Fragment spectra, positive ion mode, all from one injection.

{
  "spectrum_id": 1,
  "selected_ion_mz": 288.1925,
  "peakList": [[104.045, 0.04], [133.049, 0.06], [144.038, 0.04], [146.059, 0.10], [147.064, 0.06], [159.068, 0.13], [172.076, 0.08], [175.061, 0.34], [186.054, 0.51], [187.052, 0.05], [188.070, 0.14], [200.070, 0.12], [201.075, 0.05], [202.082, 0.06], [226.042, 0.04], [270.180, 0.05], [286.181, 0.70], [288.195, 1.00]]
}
Best ion formula, uncertain: C18H26NO2+. Eluted at 8.0 min.

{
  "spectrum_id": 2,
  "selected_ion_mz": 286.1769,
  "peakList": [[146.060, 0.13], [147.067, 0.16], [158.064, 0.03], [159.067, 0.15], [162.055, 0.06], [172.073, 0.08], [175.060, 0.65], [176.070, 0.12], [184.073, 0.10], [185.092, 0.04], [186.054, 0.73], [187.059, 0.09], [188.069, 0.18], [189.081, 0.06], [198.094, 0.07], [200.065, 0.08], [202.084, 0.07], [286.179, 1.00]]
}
C18H24NO2+; most likely C18H23NO2 as [M+H]+. No structure assigned. (p = 0.75). Eluted at 7.0 min.
Chance of each structure for C18H23NO2 [M+H]+: 1-hydroxy-2-(non-1-en-1-yl)quinolin-4-one, CCCCCCCC=Cc1cc(=O)c2ccccc2n1O 19%; 1-hydroxy-2-[(E)-non-2-enyl]quinolin-4-one, CCCCCCC=CCc1cc(=O)c2ccccc2n1O 4%; none of these 77%
Peak formulas, by exact mass: 146.060 C9H8NO+; 162.055 C9H8NO2+; 176.070 C10H10NO2+; 186.054 C11H8NO2+; 188.069 C11H10NO2+ loss of C7H14; 202.084 C12H12NO2+ loss of C6H12; 286.179 C18H24NO2+ (precursor)

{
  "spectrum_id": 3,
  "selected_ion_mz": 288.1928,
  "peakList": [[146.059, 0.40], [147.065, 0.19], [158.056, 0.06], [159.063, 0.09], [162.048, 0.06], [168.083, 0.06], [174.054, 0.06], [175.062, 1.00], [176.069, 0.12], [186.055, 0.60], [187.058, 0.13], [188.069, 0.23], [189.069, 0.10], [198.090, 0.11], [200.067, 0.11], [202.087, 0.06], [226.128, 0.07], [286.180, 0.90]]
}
Ion formula C18H26NO2+; adduct and structure open. Eluted at 6.5 min.

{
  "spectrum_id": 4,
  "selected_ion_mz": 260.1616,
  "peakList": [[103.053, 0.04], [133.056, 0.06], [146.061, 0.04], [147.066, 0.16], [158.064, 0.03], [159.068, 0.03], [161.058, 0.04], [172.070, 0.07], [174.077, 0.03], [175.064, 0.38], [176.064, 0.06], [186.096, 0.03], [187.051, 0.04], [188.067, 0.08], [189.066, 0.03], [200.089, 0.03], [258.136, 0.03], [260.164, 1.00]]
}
[M+H]+ of C16H21NO2; a weak lead is 2-heptyl-3-hydroxy-4(1H)-Quinolone, CCCCCCCc1nc2ccccc2c(O)c1O or something close to it. (p = 0.51). Eluted at 6.5 min.
Chance of each structure for C16H21NO2 [M+H]+: 2-heptyl-3-hydroxy-4(1H)-Quinolone, CCCCCCCc1nc2ccccc2c(O)c1O 36%; none of these 64%
Peak formulas, by exact mass: 103.053 C8H7+; 146.061 C9H8NO+; 161.058 C10H9O2+ loss of C6H13N; 260.164 C16H22NO2+ (precursor)

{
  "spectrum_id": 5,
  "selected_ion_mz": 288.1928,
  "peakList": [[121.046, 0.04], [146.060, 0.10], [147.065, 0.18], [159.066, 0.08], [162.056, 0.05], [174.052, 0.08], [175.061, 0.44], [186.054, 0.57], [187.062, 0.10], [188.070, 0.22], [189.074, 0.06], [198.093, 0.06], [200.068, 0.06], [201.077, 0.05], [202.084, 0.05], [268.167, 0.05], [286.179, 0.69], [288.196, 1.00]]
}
Ion formula C18H26NO2+; adduct and structure open. Eluted at 6.5 min.

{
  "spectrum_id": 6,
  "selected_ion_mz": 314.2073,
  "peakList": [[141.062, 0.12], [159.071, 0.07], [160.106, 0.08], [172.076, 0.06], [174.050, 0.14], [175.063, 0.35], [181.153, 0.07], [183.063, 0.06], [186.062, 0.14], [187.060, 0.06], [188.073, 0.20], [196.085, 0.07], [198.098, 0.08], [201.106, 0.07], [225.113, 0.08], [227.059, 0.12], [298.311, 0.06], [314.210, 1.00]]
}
Best ion formula, uncertain: C15H28N3O4+. The call may need more than this one scan. Eluted at 6.7 min.

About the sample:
Source: Pseudomonas aeruginosa
Mass spectrometer: microTOF LC
Preparation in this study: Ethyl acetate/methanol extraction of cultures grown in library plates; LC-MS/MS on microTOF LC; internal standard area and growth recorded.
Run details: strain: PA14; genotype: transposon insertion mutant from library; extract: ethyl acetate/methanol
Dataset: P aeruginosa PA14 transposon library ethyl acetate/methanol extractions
